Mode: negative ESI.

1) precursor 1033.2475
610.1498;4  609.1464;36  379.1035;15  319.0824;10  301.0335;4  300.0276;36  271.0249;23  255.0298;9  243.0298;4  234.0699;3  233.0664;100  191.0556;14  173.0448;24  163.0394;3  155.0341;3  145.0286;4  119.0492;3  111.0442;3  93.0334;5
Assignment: C46H49O27-; most likely C46H50O27 as [M-H]-. No structure assigned. Confidence 0.85. Collision energy 27.5.
Peak formulas, by exact mass: m/z 173.0448 C7H9O5-; m/z 191.0556 C7H11O6-; m/z 233.0664 C9H13O7-; m/z 300.0276 C15H8O7-•; m/z 319.0824 C16H15O7-; m/z 379.1035 C18H19O9-; m/z 609.1464 C27H29O16-

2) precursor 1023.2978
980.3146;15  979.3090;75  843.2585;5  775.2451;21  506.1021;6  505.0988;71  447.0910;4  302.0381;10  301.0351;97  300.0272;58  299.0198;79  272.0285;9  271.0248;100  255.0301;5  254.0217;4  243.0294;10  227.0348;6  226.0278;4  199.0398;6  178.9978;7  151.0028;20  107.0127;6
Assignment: Ion formula probably C46H55O26-. Confidence 0.51. Collision energy 27.5.
Peak formulas, by exact mass: m/z 199.0398 C12H7O3-; m/z 227.0348 C13H7O4-; m/z 243.0294 C13H7O5-; m/z 300.0272 C15H8O7-•; m/z 301.0351 C15H9O7-; m/z 505.0988 C23H21O13-; m/z 775.2451 C37H43O18-; m/z 843.2585 C37H47O22-; m/z 979.3090 C45H55O24- loss of CO2

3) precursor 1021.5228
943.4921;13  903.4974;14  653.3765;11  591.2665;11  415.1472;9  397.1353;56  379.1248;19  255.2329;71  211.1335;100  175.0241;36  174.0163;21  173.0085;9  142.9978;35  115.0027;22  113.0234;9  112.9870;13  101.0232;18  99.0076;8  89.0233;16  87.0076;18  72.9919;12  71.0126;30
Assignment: C49H81O22-; most likely C49H82O22 as [M-H]-. No structure assigned. Confidence 0.78. Collision energy 27.5.
Peak formulas, by exact mass: m/z 142.9978 C5H3O5-; m/z 173.0085 C6H5O6-; m/z 174.0163 C6H6O6-•; m/z 175.0241 C6H7O6-; m/z 211.1335 C12H19O3-; m/z 255.2329 C16H31O2-; m/z 379.1248 C15H23O11-; m/z 397.1353 C15H25O12-; m/z 415.1472 C15H27O13-; m/z 591.2665 C27H43O14-; m/z 653.3765 C31H57O14-; m/z 903.4974 C45H75O18-; m/z 943.4921 C47H75O19- loss of C2H6O3

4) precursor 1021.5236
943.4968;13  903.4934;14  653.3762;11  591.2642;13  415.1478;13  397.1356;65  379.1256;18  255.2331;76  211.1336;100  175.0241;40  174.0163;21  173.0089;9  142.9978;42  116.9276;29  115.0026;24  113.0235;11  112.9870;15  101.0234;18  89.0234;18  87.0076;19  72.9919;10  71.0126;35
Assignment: C49H81O22-; most likely C49H82O22 as [M-H]-. No structure assigned. Confidence 0.78. Collision energy 27.5.
Peak formulas, by exact mass: m/z 113.0235 C5H5O3-; m/z 142.9978 C5H3O5-; m/z 173.0089 C6H5O6-; m/z 174.0163 C6H6O6-•; m/z 175.0241 C6H7O6-; m/z 211.1336 C12H19O3-; m/z 255.2331 C16H31O2-; m/z 379.1256 C15H23O11-; m/z 397.1356 C15H25O12-; m/z 653.3762 C31H57O14-

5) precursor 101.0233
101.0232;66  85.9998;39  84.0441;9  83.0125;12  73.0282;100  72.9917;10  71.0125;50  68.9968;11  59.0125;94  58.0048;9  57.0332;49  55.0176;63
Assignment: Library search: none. No confident formula. Losses from the precursor: CO to 73.0282, CH2O to 71.0125, C2H2O to 59.0125, CH2O2 to 55.0176. Collision energy 27.5.

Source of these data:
Study organism: Albizia julibrissin
Instrument: Q Exactive
Study: Reference metabolome of Albizia julibrissin, several tissues, redundant spectra removed
